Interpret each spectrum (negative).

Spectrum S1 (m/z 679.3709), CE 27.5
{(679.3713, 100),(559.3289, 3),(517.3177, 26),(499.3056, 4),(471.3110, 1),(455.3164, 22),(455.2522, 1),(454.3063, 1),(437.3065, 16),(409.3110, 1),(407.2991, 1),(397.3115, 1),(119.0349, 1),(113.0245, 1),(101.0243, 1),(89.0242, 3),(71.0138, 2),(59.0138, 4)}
Likely Suavissimoside R1, CC1CCC2(C(=O)OC3OC(CO)C(O)C(O)C3O)CCC3(C)C(=CCC4C5(C)CC(O)C(O)C(C)(C(=O)O)C5CCC43C)C2C1(C)O or a close isomer (C36H56O12, [M-H]-). Estimated probability 0.86.
Peaks:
59.0138 = C2H3O2-
71.0138 = C3H3O2-
89.0242 = C3H5O3-
101.0243 = C4H5O3-
437.3065 = C29H41O3-
455.3164 = C29H43O4-
471.3110 = C29H43O5-
499.3056 = C30H43O6- (C6H12O6 lost)
517.3177 = C30H45O7- (C6H10O5 lost)
559.3289 = C32H47O8- (C4H8O4 lost)
679.3713 = C36H55O12- (precursor)
Ranked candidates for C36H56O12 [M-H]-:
Suavissimoside R1, CC1CCC2(C(=O)OC3OC(CO)C(O)C(O)C3O)CCC3(C)C(=CCC4C5(C)CC(O)C(O)C(C)(C(=O)O)C5CCC43C)C2C1(C)O, p=11%
something else, p=89%

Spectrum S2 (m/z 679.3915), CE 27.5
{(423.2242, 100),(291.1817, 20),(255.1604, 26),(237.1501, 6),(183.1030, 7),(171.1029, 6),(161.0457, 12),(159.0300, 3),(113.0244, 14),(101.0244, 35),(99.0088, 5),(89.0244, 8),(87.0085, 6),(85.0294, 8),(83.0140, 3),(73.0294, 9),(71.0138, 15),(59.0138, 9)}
Best ion formula, uncertain: C33H59O14-. Estimated probability 0.81.
Peaks:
59.0138 = C2H3O2-
71.0138 = C3H3O2-
73.0294 = C3H5O2-
85.0294 = C4H5O2-
87.0085 = C3H3O3-
89.0244 = C3H5O3-
99.0088 = C4H3O3-
101.0244 = C4H5O3-
113.0244 = C5H5O3-
161.0457 = C6H9O5-
171.1029 = C9H15O3-
183.1030 = C10H15O3-
237.1501 = C14H21O3-
255.1604 = C14H23O4-
291.1817 = C14H27O6-
423.2242 = C19H35O10-

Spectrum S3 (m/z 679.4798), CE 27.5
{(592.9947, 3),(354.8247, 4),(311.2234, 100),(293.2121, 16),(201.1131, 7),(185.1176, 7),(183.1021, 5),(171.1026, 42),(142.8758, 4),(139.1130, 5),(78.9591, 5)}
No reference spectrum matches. Candidate ion formulas, none certain: C39H67O9- (73% of fragment height); C40H63N4O5- (79% of fragment height). Assuming C39H67O9-: fragment formulas: 311.2234 C18H31O4-, 293.2121 C18H29O3-, 201.1131 C10H17O4-, 185.1176 C10H17O3-, 183.1021 C10H15O3-, 171.1026 C9H15O3-, 139.1130 C9H15O-.

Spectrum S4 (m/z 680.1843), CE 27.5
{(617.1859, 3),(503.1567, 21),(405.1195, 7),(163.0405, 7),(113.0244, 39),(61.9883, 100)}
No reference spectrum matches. Candidate ion formulas, none certain: C30H34NO17- (100% of fragment height). Assuming C30H34NO17-: fragments: 503.1567 C25H27O11-, 405.1195 C20H21O9-, 163.0405 C9H7O3-, 113.0244 C5H5O3-.

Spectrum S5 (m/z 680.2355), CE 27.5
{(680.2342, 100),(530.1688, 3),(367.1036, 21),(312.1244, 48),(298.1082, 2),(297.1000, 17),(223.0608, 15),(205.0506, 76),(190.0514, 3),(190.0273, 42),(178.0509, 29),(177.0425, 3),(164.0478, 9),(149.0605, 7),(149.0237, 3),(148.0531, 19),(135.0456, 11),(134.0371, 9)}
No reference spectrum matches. Candidate ion formulas, none certain: C35H38NO13- (93% of fragment height). If right, neutral C35H39NO13, [M-H]-. Assuming C35H38NO13-: assigned ions: 530.1688 C26H28NO11-, 367.1036 C17H19O9-, 312.1244 C18H18NO4-, 223.0608 C11H11O5-, 205.0506 C11H9O4-, 190.0514 C10H8NO3-, 178.0509 C9H8NO3-, 149.0605 C9H9O2-, 149.0237 C8H5O3-, 135.0456 C8H7O2-.

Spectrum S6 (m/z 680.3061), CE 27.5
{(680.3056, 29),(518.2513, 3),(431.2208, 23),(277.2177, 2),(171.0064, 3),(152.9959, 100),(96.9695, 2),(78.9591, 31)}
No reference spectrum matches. Candidate ion formulas, none certain: C30H51NO14P- (100% of fragment height). Assuming C30H51NO14P-: peaks explained: 431.2208 C21H36O7P-, 152.9959 C3H6O5P-, 78.9591 O3P-.

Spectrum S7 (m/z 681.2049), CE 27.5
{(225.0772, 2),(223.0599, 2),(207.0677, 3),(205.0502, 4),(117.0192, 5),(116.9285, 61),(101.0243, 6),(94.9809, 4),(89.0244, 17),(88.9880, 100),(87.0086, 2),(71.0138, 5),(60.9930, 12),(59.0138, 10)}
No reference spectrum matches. No confident formula. Small ions: 101.0243 C4H5O3-, 89.0244 C3H5O3-, 59.0138 C2H3O2-.

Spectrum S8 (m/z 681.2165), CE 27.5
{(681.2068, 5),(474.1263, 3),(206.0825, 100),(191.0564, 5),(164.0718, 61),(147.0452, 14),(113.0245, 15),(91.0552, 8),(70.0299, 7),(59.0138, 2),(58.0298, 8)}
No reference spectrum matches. Candidate ion formulas, none certain: C30H37N2O16- (100% of fragment height). Small ions: 113.0245 C5H5O3-, 91.0552 C7H7-, 70.0299 C3H4NO-, 58.0298 C2H4NO-.

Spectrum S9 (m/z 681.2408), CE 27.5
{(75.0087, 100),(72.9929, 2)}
Best ion formula, uncertain: C32H41O16-. Estimated probability 0.52.
Peaks:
75.0087 = C2H3O3-

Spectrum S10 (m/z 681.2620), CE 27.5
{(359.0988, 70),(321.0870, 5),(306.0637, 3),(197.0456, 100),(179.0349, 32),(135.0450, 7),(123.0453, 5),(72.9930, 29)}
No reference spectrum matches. Candidate ion formulas, none certain: C30H41N4O14- (97% of fragment height). Small ions: 123.0453 C7H7O2-, 72.9930 C2HO3-.

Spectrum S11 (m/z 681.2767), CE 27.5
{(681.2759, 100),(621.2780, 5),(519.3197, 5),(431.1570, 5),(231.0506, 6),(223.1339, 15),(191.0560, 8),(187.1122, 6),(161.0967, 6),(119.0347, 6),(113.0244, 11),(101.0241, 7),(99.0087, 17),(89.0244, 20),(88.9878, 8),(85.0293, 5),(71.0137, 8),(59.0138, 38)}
Best ion formula, uncertain: C33H45O15-. Estimated probability 0.65.
Peaks:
59.0138 = C2H3O2-
71.0137 = C3H3O2-
85.0293 = C4H5O2-
88.9878 = C2HO4-
89.0244 = C3H5O3-
99.0087 = C4H3O3-
101.0241 = C4H5O3-
113.0244 = C5H5O3-
119.0347 = C4H7O4-
161.0967 = C11H13O-
187.1122 = C13H15O-
191.0560 = C7H11O6-
223.1339 = C13H19O3-
231.0506 = C9H11O7-
431.1570 = C19H27O11-
681.2759 = C33H45O15- (precursor)

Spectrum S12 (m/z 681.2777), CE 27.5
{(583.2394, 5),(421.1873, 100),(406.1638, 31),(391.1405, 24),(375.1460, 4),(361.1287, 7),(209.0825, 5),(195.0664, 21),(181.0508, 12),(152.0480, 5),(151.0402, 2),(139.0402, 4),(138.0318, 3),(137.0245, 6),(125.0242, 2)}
Best ion formula, uncertain: C33H45O15-. Estimated probability 0.73.
Peaks:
137.0245 = C7H5O3-
139.0402 = C7H7O3-
181.0508 = C9H9O4-
195.0664 = C10H11O4-
209.0825 = C11H13O4-
361.1287 = C19H21O7-
375.1460 = C20H23O7-
391.1405 = C20H23O8-
406.1638 = C21H26O8-•
421.1873 = C22H29O8-
583.2394 = C28H39O13- (C5H6O2 lost)

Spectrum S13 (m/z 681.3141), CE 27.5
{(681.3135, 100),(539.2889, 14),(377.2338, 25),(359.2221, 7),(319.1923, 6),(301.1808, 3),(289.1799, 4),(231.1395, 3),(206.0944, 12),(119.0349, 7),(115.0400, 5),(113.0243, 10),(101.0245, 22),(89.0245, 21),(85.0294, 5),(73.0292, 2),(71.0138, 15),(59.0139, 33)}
Best ion formula, uncertain: C34H49O14-. Estimated probability 0.60.
Peaks:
59.0139 = C2H3O2-
71.0138 = C3H3O2-
73.0292 = C3H5O2-
85.0294 = C4H5O2-
89.0245 = C3H5O3-
101.0245 = C4H5O3-
113.0243 = C5H5O3-
115.0400 = C5H7O3-
119.0349 = C4H7O4-
206.0944 = C12H14O3-•
231.1395 = C15H19O2-
301.1808 = C19H25O3-
319.1923 = C19H27O4-
359.2221 = C22H31O4-
377.2338 = C22H33O5-
681.3135 = C34H49O14- (precursor)

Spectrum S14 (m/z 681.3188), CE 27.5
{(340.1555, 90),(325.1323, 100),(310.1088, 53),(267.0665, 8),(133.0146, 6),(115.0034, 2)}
Possibly a dimer of the ion at 340.1555. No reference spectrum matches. Candidate ion formulas, none certain: C40H45N2O8- (96% of fragment height).

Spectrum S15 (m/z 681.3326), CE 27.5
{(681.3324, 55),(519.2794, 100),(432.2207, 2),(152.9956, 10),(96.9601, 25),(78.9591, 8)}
Best ion formula, uncertain: C35H53O11S-. Estimated probability 0.57.
Peaks:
96.9601 = HO4S-
519.2794 = C29H43O6S- (C6H10O5 lost)
681.3324 = C35H53O11S- (precursor)

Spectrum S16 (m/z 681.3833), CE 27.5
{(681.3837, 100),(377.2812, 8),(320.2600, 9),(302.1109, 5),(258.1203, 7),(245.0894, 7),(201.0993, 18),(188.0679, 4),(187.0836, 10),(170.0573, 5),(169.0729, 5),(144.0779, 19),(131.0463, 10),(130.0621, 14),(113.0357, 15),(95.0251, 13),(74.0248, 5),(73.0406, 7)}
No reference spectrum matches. Candidate ion formulas, none certain: C32H53N6O10- (100% of fragment height). Small ions: 170.0573 C6H8N3O3-, 144.0779 C5H10N3O2-, 113.0357 C4H5N2O2-, 95.0251 C4H3N2O-, 74.0248 C2H4NO2-, 73.0406 C2H5N2O-.

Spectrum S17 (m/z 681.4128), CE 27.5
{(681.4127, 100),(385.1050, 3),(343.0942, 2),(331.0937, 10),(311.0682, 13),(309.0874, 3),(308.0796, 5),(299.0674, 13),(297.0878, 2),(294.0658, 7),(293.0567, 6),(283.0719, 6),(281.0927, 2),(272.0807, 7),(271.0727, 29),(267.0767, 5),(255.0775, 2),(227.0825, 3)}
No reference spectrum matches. Candidate ion formulas, none certain: C39H57N2O8- (97% of fragment height).

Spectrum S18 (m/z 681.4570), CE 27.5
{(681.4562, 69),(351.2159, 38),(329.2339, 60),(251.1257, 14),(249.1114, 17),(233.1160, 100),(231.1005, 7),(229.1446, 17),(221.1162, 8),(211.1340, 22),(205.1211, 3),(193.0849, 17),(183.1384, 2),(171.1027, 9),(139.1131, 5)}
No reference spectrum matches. No confident formula. Small ions: 171.1027 C9H15O3-.

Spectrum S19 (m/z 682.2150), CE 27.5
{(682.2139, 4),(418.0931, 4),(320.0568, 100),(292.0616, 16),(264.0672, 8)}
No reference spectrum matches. Candidate ion formulas, none certain: C34H36NO14- (96% of fragment height). If right, neutral C34H37NO14, [M-H]-. Assuming C34H36NO14-: assigned ions: 320.0568 C18H10NO5-, 292.0616 C17H10NO4-, 264.0672 C16H10NO3-.

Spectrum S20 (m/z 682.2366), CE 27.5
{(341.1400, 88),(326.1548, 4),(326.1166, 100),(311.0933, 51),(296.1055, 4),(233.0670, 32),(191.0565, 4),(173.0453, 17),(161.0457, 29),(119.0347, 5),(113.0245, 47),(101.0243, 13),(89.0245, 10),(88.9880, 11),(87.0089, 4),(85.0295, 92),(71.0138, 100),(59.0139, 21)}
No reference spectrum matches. Candidate ion formulas, none certain: C31H40NO16- (100% of fragment height). If right, neutral C31H41NO16, [M-H]-. Assuming C31H40NO16-: fragment formulas: 341.1400 C20H21O5-, 311.0933 C18H15O5-, 233.0670 C9H13O7-, 173.0453 C7H9O5-, 161.0457 C6H9O5-, 119.0347 C4H7O4-, 113.0245 C5H5O3-, 101.0243 C4H5O3-, 89.0245 C3H5O3-, 88.9880 C2HO4-, 85.0295 C4H5O2-, 71.0138 C3H3O2-, 59.0139 C2H3O2-.

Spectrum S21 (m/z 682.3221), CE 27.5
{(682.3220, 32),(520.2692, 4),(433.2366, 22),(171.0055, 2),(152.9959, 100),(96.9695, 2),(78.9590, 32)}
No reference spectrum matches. Candidate ion formulas, none certain: C30H53NO14P- (85% of fragment height). Assuming C30H53NO14P-: main product ions: 433.2366 C21H38O7P-, 152.9959 C3H6O5P-, 78.9590 O3P-.

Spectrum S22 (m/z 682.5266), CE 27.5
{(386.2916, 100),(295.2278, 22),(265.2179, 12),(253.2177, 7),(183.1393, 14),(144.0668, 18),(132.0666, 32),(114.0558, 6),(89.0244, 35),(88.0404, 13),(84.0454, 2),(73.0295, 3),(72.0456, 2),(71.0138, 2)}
Best ion formula, uncertain: C39H72NO8-. Estimated probability 0.82.
Peaks:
88.0404 = C3H6NO2-
89.0244 = C3H5O3-
114.0558 = C5H8NO2-
132.0666 = C5H10NO3-
144.0668 = C6H10NO3-
183.1393 = C11H19O2-
253.2177 = C16H29O2-
265.2179 = C17H29O2-
295.2278 = C18H31O3-
386.2916 = C21H40NO5-

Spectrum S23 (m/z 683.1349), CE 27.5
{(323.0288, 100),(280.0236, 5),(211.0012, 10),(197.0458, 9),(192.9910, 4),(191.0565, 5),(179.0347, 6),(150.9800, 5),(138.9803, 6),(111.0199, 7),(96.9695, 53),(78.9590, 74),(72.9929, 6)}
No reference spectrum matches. No confident formula. Small ions: 111.0199 C4H3N2O2-, 72.9929 C2HO3-.

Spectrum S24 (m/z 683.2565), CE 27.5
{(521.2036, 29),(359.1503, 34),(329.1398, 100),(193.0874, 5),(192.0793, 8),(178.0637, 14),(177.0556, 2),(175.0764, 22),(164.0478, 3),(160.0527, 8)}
Tentatively Clemastanin B, COc1cc(CC2COC(c3ccc(OC4OC(CO)C(O)C(O)C4O)c(OC)c3)C2CO)ccc1OC1OC(CO)C(O)C(O)C1O or a related isomer (C32H44O16, [M-H]-). Estimated probability 0.65.
Peaks:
175.0764 = C11H11O2-
178.0637 = C10H10O3-•
193.0874 = C11H13O3-
329.1398 = C19H21O5-
359.1503 = C20H23O6-
521.2036 = C26H33O11- (C6H10O5 lost)
Ranked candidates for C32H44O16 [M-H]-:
Clemastanin B, COc1cc(CC2COC(c3ccc(OC4OC(CO)C(O)C(O)C4O)c(OC)c3)C2CO)ccc1OC1OC(CO)C(O)C(O)C1O, p=65%
COc1cc(CC2COCC2C(O)c2ccc(OC3OC(CO)C(O)C(O)C3O)c(OC)c2)ccc1OC1OC(CO)C(O)C(O)C1O, p=6%
something else, p=29%

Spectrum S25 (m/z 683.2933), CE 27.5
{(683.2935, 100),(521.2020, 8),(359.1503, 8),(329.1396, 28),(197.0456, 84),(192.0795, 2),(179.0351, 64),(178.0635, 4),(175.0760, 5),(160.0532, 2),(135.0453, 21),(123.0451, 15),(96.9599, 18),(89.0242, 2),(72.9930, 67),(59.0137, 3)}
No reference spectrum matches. Candidate ion formulas, none certain: C33H47O15- (90% of fragment height). If right, neutral C33H48O15, [M-H]-. Assuming C33H47O15-: fragment formulas: 521.2020 C26H33O11-, 359.1503 C20H23O6-, 329.1396 C19H21O5-, 197.0456 C9H9O5-, 179.0351 C9H7O4-, 175.0760 C11H11O2-, 135.0453 C8H7O2-, 123.0451 C7H7O2-, 72.9930 C2HO3-.

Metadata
Organism listed for the study: Coptis chinensis
Instrument: Q Exactive
Study: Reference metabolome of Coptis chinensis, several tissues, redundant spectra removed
